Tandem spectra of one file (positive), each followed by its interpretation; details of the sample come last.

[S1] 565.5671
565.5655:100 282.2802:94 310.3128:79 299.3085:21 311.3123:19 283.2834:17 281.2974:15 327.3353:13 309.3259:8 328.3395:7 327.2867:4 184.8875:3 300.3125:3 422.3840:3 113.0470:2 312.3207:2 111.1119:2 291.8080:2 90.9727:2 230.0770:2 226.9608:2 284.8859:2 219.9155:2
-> Ion formula C36H73N2O2+; adduct and structure open. This scan alone may not settle the call. Retention 784 s.

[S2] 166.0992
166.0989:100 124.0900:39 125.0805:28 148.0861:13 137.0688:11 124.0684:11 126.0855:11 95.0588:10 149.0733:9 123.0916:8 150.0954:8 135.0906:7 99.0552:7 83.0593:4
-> Losses from the precursor: NH3 to 149.0733. By mass alone: 123.0916 C7H11N2+, 99.0552 C4H7N2O+. No formula scored well. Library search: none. Retention 786 s.

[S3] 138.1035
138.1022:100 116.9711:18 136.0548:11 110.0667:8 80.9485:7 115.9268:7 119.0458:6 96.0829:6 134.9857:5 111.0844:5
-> Best ion formula, uncertain: C7H12N3+. This scan alone may not settle the call. Retention 795 s.

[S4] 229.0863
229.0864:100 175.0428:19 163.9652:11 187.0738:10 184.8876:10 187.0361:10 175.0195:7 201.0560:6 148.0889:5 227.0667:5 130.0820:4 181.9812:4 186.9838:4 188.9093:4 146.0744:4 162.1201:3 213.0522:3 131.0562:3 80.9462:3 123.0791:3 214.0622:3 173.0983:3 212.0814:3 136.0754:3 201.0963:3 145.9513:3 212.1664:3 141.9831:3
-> Losses from the precursor: C2H4 to 201.0560. Fragment formulas: 201.0560 C12H9O3+, 187.0738 C12H11O2+. Best ion formula, uncertain: C14H13O3+. Retention 799 s.

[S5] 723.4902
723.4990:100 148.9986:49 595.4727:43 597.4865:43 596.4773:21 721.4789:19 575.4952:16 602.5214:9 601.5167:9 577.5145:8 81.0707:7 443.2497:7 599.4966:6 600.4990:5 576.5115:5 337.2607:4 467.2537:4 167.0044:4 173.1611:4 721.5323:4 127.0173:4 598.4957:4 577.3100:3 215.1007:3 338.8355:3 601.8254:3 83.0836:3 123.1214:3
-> [M+Na]+ of C39H73O8P; a weak lead is 1-palmitoyl-2-linoleoyl-glycero-3-phosphoethanol, CCCCCC=CCC=CCCCCCCCC(=O)OC(COC(=O)CCCCCCCCCCCCCCC)COP(=O)(O)OCC or something close to it. This scan alone may not settle the call. Retention 800 s.
Candidates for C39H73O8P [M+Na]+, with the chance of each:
  1-palmitoyl-2-linoleoyl-glycero-3-phosphoethanol, CCCCCC=CCC=CCCCCCCCC(=O)OC(COC(=O)CCCCCCCCCCCCCCC)COP(=O)(O)OCC (0.11)
  CCCCC=CCC=CCCCCCCCC(=O)OC(COC(=O)CCCCCCCCCCCCCCCC)COP(=O)(O)OCC (0.07)
  CCCCCC=CCC=CCCCCCCCC(=O)OC(COC(=O)C(C)CCCCCCCCCCCCC)COP(=O)(O)OCC (0.07)
  CCCC=CCC=CCCCCCCCC(=O)OC(COC(=O)CCCCCCCCCCCCCCCCC)COP(=O)(O)OCC (0.06)
  not listed (0.69)

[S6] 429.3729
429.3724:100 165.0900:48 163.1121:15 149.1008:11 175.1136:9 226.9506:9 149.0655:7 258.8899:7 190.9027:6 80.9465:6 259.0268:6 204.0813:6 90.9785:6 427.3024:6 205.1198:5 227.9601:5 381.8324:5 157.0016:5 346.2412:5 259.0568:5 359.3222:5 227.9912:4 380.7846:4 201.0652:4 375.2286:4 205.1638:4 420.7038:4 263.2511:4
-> Peaks explained: 165.0900 C10H13O2+, 163.1121 C11H15O+. Ion formula C29H49O2+; adduct and structure open. Retention 805 s.

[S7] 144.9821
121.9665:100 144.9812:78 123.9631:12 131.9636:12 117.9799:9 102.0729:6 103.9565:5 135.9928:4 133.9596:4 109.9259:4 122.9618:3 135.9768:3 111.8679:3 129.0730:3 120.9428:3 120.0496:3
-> Reads as inorganic or metal-containing ion. Retention 807 s.

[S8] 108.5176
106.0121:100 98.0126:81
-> Reads as inorganic or metal-containing ion. This scan alone may not settle the call. Retention 810 s.

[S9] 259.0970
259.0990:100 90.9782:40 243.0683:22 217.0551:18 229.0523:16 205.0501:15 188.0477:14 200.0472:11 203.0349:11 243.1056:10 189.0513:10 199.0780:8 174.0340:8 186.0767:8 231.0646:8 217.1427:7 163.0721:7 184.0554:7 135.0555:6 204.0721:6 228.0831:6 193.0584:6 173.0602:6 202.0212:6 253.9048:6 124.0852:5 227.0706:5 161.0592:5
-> Losses from the precursor: C2H4 to 231.0646, CH4O to 227.0706, C4H8 to 203.0349. No formula scored well. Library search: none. Retention 811 s.

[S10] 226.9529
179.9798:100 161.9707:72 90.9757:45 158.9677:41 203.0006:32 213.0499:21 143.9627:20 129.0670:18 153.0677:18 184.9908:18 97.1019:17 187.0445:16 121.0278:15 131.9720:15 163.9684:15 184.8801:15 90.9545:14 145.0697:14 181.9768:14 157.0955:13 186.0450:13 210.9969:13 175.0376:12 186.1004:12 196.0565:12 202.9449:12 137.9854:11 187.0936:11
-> Reads as inorganic or metal-containing ion. This scan alone may not settle the call. Retention 813 s.

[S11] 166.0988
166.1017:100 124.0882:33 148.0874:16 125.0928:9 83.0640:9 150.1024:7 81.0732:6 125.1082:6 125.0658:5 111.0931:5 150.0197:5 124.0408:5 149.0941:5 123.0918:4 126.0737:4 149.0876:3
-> Losses from the precursor: H2O to 148.0874, C2H2O to 124.0882, HNCO to 123.0918. By mass alone: 123.0918 C7H11N2+. Ranked ion formulas (unconfirmed): C8H12N3O+ 0.21. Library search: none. Retention 826 s.

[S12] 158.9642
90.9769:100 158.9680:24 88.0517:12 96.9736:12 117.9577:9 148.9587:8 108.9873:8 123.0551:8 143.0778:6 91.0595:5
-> Likely salt cluster ion: C2H2O4Na3+. This scan alone may not settle the call. Retention 827 s.

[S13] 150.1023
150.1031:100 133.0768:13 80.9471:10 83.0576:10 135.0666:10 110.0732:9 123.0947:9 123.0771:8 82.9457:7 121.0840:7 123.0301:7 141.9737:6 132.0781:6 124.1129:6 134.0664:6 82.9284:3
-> Best ion formula, uncertain: C8H12N3+. Retention 830 s.

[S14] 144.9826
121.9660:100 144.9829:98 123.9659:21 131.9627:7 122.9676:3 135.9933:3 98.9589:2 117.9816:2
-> Reads as inorganic or metal-containing ion. Retention 843 s.

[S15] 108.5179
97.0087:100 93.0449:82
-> Reads as inorganic or metal-containing ion. This scan alone may not settle the call. Retention 843 s.

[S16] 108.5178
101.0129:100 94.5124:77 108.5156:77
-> Reads as inorganic or metal-containing ion. This scan alone may not settle the call. Retention 844 s.

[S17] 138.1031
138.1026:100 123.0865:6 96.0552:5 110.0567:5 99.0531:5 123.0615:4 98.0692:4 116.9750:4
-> Losses from the precursor: C3H6 to 96.0552. Best ion formula, uncertain: C7H12N3+. Retention 847 s.

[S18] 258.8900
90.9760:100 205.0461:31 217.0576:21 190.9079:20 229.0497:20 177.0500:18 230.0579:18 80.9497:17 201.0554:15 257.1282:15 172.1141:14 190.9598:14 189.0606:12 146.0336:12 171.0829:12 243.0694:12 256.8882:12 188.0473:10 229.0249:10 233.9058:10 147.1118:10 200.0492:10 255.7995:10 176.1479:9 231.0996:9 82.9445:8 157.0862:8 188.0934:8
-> Likely salt cluster ion: CH5O4Cl2Na3K+. This scan alone may not settle the call. Retention 848 s.

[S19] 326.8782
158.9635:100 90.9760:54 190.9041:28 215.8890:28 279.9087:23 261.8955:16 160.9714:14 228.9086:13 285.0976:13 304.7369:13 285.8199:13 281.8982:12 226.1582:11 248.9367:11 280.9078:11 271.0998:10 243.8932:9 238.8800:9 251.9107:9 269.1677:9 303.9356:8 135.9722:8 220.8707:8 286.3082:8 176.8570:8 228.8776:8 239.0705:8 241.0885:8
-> Likely salt cluster ion: C2H4O4Cl2F3Na3K+. This scan alone may not settle the call. Retention 850 s.

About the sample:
Organism or sample type: Citrus sinensis
Acquired on: maXis 4G
Preparation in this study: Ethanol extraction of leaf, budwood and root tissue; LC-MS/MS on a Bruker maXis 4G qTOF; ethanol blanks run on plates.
This injection: extract: ethanol; health: Sick; genotype: rootstock Sour Orange; setting: orchard grove; strain: Parson Brown scion; disease rating: 4; material: Budwood
Study: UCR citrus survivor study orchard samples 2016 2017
